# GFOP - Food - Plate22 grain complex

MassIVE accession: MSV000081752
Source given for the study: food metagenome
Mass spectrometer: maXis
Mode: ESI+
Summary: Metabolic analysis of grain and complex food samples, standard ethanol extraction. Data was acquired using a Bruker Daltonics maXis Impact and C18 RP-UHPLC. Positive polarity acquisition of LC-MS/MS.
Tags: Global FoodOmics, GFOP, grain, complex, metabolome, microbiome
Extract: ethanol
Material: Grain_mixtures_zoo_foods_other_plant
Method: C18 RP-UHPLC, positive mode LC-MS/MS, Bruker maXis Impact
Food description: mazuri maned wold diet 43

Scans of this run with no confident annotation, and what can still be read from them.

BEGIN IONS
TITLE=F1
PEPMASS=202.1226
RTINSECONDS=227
174.0913 100 C11H12NO+ (C2H4 lost)
145.0873 15
202.1240 15 C13H16NO+ precursor
175.0953 11
146.0961 9 C10H12N+ (C3H4O lost)
159.0680 7
173.0837 6
131.0744 4
176.9818 2
130.0683 2
158.9722 2
END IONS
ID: Ion formula probably C13H16NO+. This spectrum alone may not be enough to confirm it.
Chance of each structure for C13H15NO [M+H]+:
- 6-ethoxy-2,4-dimethylquinoline, CCOc1ccc2nc(C)cc(C)c2c1 47%
- not listed 53%

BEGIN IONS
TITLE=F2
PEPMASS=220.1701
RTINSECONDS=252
164.1071 100 C10H14NO+ (C4H8 lost)
136.0749 54
135.0684 27 C8H9NO+•
108.0822 6
91.0552 6 C7H7+
165.1097 5
137.0782 5
119.0724 4
218.2101 4
120.0805 3
118.0654 3
119.0462 3
107.0689 3
131.0029 3
134.0615 2
END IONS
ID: Tentatively 6-Ethoxy-2,3,4-trimethyl-1,2,3,4-tetrahydroquinoline, CCOc1ccc2c(c1)C(C)CC(C)(C)N2 (C14H21NO, [M+H]+).
Chance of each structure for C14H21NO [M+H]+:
- 6-Ethoxy-2,3,4-trimethyl-1,2,3,4-tetrahydroquinoline, CCOc1ccc2c(c1)C(C)CC(C)(C)N2 57%
- 8-ethoxy-2,2,4-trimethyl-3,4-dihydro-1H-quinoline, CCOc1cccc2c1NC(C)(C)CC2C 22%
- 7-ethoxy-2,2,4-trimethyl-3,4-dihydro-1H-quinoline, CCOc1ccc2c(c1)NC(C)(C)CC2C 5%
- 7-ethoxy-1,1,3-trimethyl-2,3-dihydroinden-4-amine, CCOc1ccc(N)c2c1C(C)(C)CC2C 4%
- not listed 12%

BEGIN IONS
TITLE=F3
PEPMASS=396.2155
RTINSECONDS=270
228.1380 100 C15H18NO+
396.2177 74 C24H30NO4+ precursor
202.1231 31 C13H16NO+
229.1411 27
167.0683 26
200.1064 18 C13H14NO+
214.1212 17
242.1546 15 C16H20NO+
353.1605 12
340.1542 12 C20H22NO4+ (C4H8 lost)
188.1065 11 C12H14NO+
216.1387 10 C14H18NO+
201.1091 10
366.1703 9 C22H24NO4+ (C2H6 lost)
354.1669 8
203.1270 7
324.1207 7
197.1198 6
230.1518 6
322.1409 6
352.1522 6
174.0930 5
158.0612 5 C10H8NO+
168.0745 5
380.1842 5 C23H26NO4+ (CH4 lost)
341.1588 4
187.1005 4
308.1285 4 C19H18NO3+ (C5H12O lost)
314.1344 4
159.0671 4
146.0638 4
END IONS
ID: Ion formula probably C24H30NO4+.

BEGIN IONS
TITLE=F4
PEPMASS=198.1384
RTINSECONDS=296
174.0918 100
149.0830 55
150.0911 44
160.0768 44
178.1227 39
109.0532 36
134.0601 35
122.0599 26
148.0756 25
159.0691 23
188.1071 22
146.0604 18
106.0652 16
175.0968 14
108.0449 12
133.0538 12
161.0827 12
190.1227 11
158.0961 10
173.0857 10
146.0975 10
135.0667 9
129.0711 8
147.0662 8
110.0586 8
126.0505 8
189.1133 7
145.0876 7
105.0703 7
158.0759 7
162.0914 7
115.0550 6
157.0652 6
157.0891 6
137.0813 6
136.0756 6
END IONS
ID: Formula: undetermined. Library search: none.

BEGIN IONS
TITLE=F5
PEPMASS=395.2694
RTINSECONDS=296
178.1229 100 C11H16NO+
202.1218 16 C13H16NO+
179.1276 11
150.0911 8 C9H12NO+
323.1755 4
339.2054 3
258.1868 2
END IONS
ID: C25H35N2O2+; most likely C25H34N2O2 as [M+H]+. No structure assigned.

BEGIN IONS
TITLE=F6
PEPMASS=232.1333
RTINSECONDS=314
204.1021 100 C12H14NO2+ (C2H4 lost)
189.0785 37 C11H11NO2+•
176.1063 14 C11H14NO+ (C3H4O lost)
175.0992 13 C11H13NO+•
232.1316 13 C14H18NO2+ precursor
205.1057 11
161.0830 11 C10H11NO+•
162.0897 8
158.0961 7 C11H12N+ (C3H6O2 lost)
174.0917 7 C11H12NO+ (C3H6O lost)
134.0954 6
135.1026 6
146.0980 4
160.0774 4
217.1093 3
190.0809 3
203.0954 3
148.1121 3
202.0882 3
132.0805 2
END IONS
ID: C14H18NO2+; most likely C14H17NO2 as [M+H]+. No structure assigned.
Chance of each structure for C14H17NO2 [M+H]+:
- 6-ethoxy-2,2,4-trimethylquinolin-8-one, CCOC1=CC(=O)C2=NC(C)(C)C=C(C)C2=C1 17%
- not listed 83%

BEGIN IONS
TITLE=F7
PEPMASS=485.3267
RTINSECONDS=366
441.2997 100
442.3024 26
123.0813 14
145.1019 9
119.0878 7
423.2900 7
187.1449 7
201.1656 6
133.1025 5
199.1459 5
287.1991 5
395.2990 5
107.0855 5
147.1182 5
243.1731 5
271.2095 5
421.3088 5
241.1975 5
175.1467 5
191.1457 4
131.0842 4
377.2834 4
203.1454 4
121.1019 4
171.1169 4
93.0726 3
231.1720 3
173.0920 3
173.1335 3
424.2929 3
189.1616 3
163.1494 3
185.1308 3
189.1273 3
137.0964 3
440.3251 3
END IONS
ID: Low-mass fragments fit 145.1019 C11H13+, 123.0813 C8H11O+, 107.0855 C8H11+. Formula: undetermined. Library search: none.

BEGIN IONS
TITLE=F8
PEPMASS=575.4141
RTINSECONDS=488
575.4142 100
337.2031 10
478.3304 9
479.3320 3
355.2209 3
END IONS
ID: Ion formula probably C29H60NaO9+. This ion alone may not settle the call.
